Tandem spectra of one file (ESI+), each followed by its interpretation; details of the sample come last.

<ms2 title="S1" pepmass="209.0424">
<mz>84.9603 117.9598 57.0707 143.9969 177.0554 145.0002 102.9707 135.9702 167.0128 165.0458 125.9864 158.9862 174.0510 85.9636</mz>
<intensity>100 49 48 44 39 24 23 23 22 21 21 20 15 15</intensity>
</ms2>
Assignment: No confident match or formula. It comes off at 859 s.

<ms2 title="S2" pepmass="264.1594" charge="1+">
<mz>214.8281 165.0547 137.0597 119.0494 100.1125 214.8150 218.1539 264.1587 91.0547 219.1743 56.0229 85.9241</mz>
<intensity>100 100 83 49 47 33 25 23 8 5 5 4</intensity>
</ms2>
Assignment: C15H22NO3+; most likely C15H21NO3 as [M+H]+. No structure assigned. Likely class: Carboxylic acids and derivatives. (p = 0.95). It comes off at 734 s.
Structure candidates for C15H21NO3 [M+H]+, most likely first: 0.21 2-(cyclohexylamino)-2-(4-hydroxyphenyl)propanoic acid, CC(NC1CCCCC1)(C(=O)O)c1ccc(O)cc1; 0.79 none of these
Peak assignments: 91.0547 C7H7+; 100.1125 C6H14N+; 119.0494 C8H7O+; 137.0597 C8H9O2+; 165.0547 C9H9O3+ (loss of C6H13N); 218.1539 C14H20NO+ (loss of CH2O2); 264.1587 C15H22NO3+ precursor

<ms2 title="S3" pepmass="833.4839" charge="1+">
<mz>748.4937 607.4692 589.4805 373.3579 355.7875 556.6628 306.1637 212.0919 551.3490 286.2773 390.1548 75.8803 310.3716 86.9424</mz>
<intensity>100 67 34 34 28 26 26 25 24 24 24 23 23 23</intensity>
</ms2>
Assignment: The ion is C41H78KO12S+. Another ion of the same compound would help confirm this. It comes off at 822 s.

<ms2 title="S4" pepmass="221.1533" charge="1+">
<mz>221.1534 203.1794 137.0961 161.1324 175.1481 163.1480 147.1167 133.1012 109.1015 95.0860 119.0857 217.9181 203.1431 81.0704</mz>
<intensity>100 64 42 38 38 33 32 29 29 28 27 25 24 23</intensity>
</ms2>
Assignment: The ion is C14H21O2+. (p = 1.00). It comes off at 588 s.
Peak assignments: 81.0704 C6H9+; 95.0860 C7H11+; 109.1015 C8H13+; 119.0857 C9H11+; 133.1012 C10H13+ (loss of C4H8O2); 137.0961 C9H13O+ (loss of C5H8O); 147.1167 C11H15+ (loss of C3H6O2); 161.1324 C12H17+ (loss of C2H4O2); 163.1480 C12H19+ (loss of C2H2O2); 175.1481 C13H19+ (loss of CH2O2); 203.1431 C14H19O+ (loss of H2O); 221.1534 C14H21O2+ precursor

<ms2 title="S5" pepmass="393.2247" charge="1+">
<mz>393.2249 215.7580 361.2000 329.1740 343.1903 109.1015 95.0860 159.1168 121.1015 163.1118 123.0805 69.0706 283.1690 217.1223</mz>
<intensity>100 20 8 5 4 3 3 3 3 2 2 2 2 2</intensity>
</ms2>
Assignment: Tentative composition C20H34NaO6+. Another ion of the same compound would help confirm this. It comes off at 590 s.

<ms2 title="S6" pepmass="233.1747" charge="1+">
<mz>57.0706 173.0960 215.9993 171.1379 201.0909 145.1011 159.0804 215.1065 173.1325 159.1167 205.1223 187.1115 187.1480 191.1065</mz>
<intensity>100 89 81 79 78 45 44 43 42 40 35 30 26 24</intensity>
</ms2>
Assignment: C12H25O4+; most likely C12H24O4 as [M+H]+. No structure assigned. It comes off at 492 s.

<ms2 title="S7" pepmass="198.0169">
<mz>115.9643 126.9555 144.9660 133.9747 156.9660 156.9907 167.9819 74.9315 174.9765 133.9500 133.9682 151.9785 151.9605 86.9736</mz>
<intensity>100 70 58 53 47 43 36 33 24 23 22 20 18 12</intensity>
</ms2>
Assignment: Reads as inorganic or metal-containing ion. (p = 0.80). It comes off at 859 s.

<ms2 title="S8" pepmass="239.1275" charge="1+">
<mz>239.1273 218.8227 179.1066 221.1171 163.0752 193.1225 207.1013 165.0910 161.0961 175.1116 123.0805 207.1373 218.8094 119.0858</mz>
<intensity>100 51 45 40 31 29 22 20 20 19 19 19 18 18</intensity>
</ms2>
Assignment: C13H19O4+; most likely C13H18O4 as [M+H]+. No structure assigned. (p = 0.94). It comes off at 920 s.
Peak assignments: 119.0858 C9H11+; 123.0805 C8H11O+; 161.0961 C11H13O+ (loss of C2H6O3); 163.0752 C10H11O2+ (loss of C3H8O2); 165.0910 C10H13O2+ (loss of C3H6O2); 175.1116 C12H15O+ (loss of CH2O2 + H2O); 179.1066 C11H15O2+ (loss of C2H4O2); 193.1225 C12H17O2+ (loss of CH2O2); 207.1013 C12H15O3+ (loss of CH4O); 221.1171 C13H17O3+ (loss of H2O); 239.1273 C13H19O4+ precursor

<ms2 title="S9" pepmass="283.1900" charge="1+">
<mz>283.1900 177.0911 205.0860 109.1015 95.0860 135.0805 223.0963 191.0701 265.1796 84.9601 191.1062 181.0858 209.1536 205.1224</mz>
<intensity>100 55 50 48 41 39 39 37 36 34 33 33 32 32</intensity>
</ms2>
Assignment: Tentative composition C16H27O4+. (p = 0.67). It comes off at 876 s.
Peak assignments: 95.0860 C7H11+; 109.1015 C8H13+; 135.0805 C9H11O+; 181.0858 C10H13O3+; 205.1224 C13H17O2+ (loss of C3H10O2); 209.1536 C13H21O2+ (loss of C3H6O2); 265.1796 C16H25O3+ (loss of H2O); 283.1900 C16H27O4+ precursor

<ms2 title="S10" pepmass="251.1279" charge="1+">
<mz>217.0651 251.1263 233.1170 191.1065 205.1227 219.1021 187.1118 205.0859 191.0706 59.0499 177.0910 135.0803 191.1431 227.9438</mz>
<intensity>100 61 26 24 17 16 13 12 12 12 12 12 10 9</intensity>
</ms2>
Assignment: Mass differences fit H2O to 233.1170, CH4O to 219.1021, CH2O2 to 205.1227, C2H4O2 to 191.1065. Low-mass fragments fit 135.0803 C9H11O+. It comes off at 952 s.

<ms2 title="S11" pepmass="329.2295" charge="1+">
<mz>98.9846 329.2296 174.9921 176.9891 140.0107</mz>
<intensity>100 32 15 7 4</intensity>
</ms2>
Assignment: The ion is C16H34NaO5+. Another ion of the same compound would help confirm this. It comes off at 520 s.

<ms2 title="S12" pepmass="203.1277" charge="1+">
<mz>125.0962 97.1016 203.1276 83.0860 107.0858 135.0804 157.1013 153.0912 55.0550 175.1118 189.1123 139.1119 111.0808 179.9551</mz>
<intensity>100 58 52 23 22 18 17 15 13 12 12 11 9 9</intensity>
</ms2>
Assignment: Tentatively COC(=O)CCCCCCCC(=O)O (C10H18O4, [M+H]+). (p = 0.62). It comes off at 874 s.
Structure candidates for C10H18O4 [M+H]+, most likely first: 0.62 COC(=O)CCCCCCCC(=O)O; 0.09 Sebacic acid, O=C(O)CCCCCCCCC(=O)O; 0.29 none of these
Peak assignments: 55.0550 C4H7+; 83.0860 C6H11+; 97.1016 C7H13+; 107.0858 C8H11+ (loss of C2H8O4); 111.0808 C7H11O+ (loss of C3H8O3); 125.0962 C8H13O+ (loss of C2H6O3); 135.0804 C9H11O+ (loss of CH8O3); 139.1119 C9H15O+ (loss of CH2O2 + H2O); 153.0912 C9H13O2+ (loss of CH6O2); 189.1123 C9H17O4+ (loss of CH2); 203.1276 C10H19O4+ precursor

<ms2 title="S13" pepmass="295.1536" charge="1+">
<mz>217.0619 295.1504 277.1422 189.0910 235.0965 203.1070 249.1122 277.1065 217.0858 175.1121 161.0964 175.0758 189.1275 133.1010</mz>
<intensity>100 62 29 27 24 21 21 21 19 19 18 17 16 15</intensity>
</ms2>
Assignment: Mass differences fit C2H6O to 249.1122, C6H10O5 to 133.1010. Low-mass fragments fit 133.1010 C10H13+. It comes off at 905 s.

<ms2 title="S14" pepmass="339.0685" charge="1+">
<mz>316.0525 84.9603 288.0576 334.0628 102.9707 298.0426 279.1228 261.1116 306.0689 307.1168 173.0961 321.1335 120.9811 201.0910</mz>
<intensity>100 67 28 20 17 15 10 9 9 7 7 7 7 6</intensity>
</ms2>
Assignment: No annotation. It comes off at 925 s.

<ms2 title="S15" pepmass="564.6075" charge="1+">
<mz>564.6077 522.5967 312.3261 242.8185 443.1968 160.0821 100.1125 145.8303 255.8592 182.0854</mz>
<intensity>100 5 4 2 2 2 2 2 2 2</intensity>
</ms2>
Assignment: Tentative composition C38H78NO+. (p = 0.77). It comes off at 725 s.
Structure candidates for C38H77NO [M+H]+, most likely first: 0.19 N-octadecylicosanamide, CCCCCCCCCCCCCCCCCCCC(=O)NCCCCCCCCCCCCCCCCCC; 0.81 none of these
Peak assignments: 100.1125 C6H14N+; 312.3261 C20H42NO+; 522.5967 C36H76N+ (loss of C2H2O); 564.6077 C38H78NO+ precursor

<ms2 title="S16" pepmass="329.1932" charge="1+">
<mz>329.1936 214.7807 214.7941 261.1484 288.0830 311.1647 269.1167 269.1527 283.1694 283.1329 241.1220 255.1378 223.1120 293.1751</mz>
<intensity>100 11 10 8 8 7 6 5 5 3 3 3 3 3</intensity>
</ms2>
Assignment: No confident match or formula. It comes off at 466 s.

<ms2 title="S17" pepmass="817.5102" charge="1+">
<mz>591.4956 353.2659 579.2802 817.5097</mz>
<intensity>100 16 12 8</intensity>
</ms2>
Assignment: A weak lead: SQDG 32:0, C41H78O12S, [M+Na]+. (p = 0.57). It comes off at 835 s.
Peak assignments: 353.2659 C19H38NaO4+; 817.5097 C41H78NaO12S+ precursor

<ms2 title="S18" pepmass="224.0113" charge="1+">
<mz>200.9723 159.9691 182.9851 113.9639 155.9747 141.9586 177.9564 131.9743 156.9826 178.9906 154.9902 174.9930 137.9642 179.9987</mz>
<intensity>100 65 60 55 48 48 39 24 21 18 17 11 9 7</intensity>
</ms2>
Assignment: Reads as inorganic or metal-containing ion. (p = 0.80). It comes off at 854 s.

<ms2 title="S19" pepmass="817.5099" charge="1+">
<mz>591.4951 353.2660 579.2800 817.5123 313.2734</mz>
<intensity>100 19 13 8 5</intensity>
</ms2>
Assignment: A weak lead: SQDG 32:0, C41H78O12S, [M+Na]+. (p = 0.57). It comes off at 800 s.
Peak assignments: 313.2734 C19H37O3+; 353.2660 C19H38NaO4+; 817.5123 C41H78NaO12S+ precursor

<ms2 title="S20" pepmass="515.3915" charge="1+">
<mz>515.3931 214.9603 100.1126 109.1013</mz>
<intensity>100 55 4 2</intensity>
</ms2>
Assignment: The ion is C27H56NaO7+. Another ion of the same compound would help confirm this. It comes off at 714 s.

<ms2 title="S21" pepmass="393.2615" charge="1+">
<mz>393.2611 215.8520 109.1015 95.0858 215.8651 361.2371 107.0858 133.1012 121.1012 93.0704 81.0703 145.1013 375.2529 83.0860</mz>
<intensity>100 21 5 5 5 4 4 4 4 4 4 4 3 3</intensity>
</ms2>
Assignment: C21H38NaO5+; most likely C21H38O5 as [M+Na]+. No structure assigned. Another ion of the same compound would help confirm this. (p = 0.73). It comes off at 621 s.
Peak assignments: 81.0703 C6H9+; 83.0860 C6H11+; 93.0704 C7H9+; 95.0858 C7H11+; 107.0858 C8H11+; 109.1015 C8H13+; 121.1012 C9H13+; 133.1012 C10H13+; 145.1013 C11H13+; 393.2611 C21H38NaO5+ precursor

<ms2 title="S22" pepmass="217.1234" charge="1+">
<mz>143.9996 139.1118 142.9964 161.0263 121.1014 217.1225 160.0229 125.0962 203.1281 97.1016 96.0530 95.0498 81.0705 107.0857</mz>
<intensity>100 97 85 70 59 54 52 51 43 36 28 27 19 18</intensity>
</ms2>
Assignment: Low-mass fragments fit 139.1118 C9H15O+, 125.0962 C8H13O+, 121.1014 C9H13+, 107.0857 C8H11+, 97.1016 C7H13+, 95.0498 C6H7O+, 81.0705 C6H9+. It comes off at 949 s.

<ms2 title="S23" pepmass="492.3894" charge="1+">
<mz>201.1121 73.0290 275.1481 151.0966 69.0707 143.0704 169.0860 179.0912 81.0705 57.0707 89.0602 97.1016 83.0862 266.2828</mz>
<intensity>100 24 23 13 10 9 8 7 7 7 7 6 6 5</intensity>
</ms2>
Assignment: Tentative composition C26H54NO7+. Another ion of the same compound would help confirm this. (p = 0.79). It comes off at 697 s.
Peak assignments: 57.0707 C4H9+; 69.0707 C5H9+; 73.0290 C3H5O2+; 81.0705 C6H9+; 83.0862 C6H11+; 97.1016 C7H13+; 143.0704 C7H11O3+; 151.0966 C6H15O4+; 169.0860 C9H13O3+; 179.0912 C7H15O5+; 201.1121 C10H17O4+

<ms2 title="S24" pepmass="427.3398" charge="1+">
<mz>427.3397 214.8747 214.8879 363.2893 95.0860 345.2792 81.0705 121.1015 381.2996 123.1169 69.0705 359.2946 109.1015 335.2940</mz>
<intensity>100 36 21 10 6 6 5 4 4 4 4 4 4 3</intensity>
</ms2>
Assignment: Mass differences fit C2H6O to 381.2996. Low-mass fragments fit 123.1169 C9H15+, 121.1015 C9H13+, 109.1015 C8H13+, 95.0860 C7H11+, 81.0705 C6H9+. It comes off at 707 s.

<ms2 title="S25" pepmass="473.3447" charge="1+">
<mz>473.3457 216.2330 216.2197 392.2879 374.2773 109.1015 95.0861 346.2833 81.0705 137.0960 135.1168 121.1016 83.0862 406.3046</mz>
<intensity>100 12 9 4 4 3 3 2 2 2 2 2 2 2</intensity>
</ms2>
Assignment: The ion is C24H50NaO7+. Another ion of the same compound would help confirm this. It comes off at 653 s.

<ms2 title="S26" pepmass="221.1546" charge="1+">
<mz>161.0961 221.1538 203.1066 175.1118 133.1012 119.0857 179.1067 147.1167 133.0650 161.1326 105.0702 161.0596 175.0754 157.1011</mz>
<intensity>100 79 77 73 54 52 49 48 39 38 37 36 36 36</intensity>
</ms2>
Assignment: Low-mass fragments fit 161.1326 C12H17+, 161.0961 C11H13O+, 147.1167 C11H15+, 133.1012 C10H13+, 119.0857 C9H11+, 105.0702 C8H9+. It comes off at 923 s.

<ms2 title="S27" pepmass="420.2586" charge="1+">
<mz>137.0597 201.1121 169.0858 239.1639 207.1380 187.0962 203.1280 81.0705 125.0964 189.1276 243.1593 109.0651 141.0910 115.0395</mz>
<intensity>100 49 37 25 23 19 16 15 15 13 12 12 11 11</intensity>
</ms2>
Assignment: Tentative composition C20H38NO8+. (p = 0.58). It comes off at 573 s.
Peak assignments: 81.0705 C6H9+; 109.0651 C7H9O+; 115.0395 C5H7O3+; 125.0964 C8H13O+; 137.0597 C8H9O2+; 141.0910 C8H13O2+; 169.0858 C9H13O3+; 187.0962 C9H15O4+; 189.1276 C13H17O+; 201.1121 C10H17O4+; 203.1280 C10H19O4+; 207.1380 C13H19O2+; 239.1639 C14H23O3+; 243.1593 C13H23O4+

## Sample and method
Source given for the study: environmental samples
Preparation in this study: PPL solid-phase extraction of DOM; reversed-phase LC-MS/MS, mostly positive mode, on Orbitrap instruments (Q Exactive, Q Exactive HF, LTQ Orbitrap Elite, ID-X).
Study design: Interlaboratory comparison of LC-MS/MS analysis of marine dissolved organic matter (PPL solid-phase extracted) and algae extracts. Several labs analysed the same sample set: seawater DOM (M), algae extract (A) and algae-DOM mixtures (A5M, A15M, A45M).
Method: laboratory 8
Material: algae extract 5% in marine DOM
Extract: PPL solid-phase extraction
Data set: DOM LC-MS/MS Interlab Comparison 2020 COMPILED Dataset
